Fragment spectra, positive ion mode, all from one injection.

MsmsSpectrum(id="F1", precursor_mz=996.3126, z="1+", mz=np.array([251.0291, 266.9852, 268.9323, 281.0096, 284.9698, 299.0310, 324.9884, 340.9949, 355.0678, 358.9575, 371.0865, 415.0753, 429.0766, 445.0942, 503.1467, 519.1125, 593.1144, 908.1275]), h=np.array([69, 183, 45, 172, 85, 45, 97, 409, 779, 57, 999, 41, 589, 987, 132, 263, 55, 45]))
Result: Likely siloxane background ion. A better scan would help confirm this. Estimated probability 0.93. Retention time: 22.9 min.

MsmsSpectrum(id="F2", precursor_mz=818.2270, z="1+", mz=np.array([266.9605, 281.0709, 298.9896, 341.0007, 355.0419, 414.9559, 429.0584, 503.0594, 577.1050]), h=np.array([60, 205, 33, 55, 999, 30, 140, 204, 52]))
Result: Likely siloxane background ion. A better scan would help confirm this. Estimated probability 0.93. Retention time: 23.1 min.

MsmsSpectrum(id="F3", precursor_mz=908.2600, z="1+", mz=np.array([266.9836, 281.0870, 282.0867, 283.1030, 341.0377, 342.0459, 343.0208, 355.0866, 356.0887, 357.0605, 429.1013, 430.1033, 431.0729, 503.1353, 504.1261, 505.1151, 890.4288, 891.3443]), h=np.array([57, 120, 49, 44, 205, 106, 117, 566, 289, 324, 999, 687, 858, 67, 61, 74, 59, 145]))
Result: Likely siloxane background ion. A better scan would help confirm this. Estimated probability 0.93. Retention time: 24.0 min.

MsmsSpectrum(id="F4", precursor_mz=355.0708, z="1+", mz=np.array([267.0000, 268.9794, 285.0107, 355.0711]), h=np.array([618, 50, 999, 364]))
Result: Likely siloxane background ion. Estimated probability 0.95. Retention time: 25.1 min.

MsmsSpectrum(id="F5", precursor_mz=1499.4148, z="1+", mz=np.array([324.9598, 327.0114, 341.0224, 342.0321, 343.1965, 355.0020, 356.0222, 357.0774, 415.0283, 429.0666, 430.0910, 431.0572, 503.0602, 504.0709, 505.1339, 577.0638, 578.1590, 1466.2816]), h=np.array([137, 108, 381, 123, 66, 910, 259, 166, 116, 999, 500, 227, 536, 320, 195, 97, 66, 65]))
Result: Likely siloxane background ion. A better scan would help confirm this. Estimated probability 0.93. Retention time: 26.8 min.

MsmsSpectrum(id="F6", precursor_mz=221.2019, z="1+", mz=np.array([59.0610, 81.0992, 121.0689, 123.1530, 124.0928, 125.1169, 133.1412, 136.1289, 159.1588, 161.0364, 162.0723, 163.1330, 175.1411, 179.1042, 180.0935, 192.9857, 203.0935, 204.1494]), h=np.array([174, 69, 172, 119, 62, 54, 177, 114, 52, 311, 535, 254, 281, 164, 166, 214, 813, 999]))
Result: Low-mass fragments fit 59.0610 C2H7N2+. Retention time: 29.7 min.

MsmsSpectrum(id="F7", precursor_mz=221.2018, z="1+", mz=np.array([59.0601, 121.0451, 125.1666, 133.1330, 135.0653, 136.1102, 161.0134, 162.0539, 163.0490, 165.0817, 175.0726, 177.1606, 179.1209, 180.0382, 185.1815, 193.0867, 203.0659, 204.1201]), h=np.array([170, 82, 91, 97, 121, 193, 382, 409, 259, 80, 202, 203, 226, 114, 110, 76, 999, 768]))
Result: Neutral losses: 2 H2O to 185.1815. Low-mass fragments fit 59.0601 C2H7N2+. Retention time: 30.0 min.

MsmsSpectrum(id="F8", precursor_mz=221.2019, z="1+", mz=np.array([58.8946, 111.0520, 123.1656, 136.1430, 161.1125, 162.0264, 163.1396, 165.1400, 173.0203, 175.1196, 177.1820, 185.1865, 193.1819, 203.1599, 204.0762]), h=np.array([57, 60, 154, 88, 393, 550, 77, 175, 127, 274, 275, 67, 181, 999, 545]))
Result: Neutral losses: C4H8 to 165.1400. Low-mass fragments fit 165.1400 C10H17N2+. Retention time: 32.7 min.

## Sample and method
MS platform: LTQ Velos ETD
Run type: blank
Method: lipidomics LC-MS/MS positive mode
Study: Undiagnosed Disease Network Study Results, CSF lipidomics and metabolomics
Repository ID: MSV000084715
